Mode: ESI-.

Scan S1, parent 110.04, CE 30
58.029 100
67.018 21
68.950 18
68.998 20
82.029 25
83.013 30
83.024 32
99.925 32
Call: Not annotated. Retention 1043 s.

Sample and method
Organism: Zea mays
Mass spectrometer: Thermo Q Exactive Orbitrap
This injection: method: negative mode; treatment: control temperature (normal day / normal night); time: 16 days after pollination; material: Maize kernel; chromatography: Reversed phase; ACE Excel 2 C18-PFP (100 x 2.1mm, 2um)
Study: 2014 Biotron Experiment Metabolites
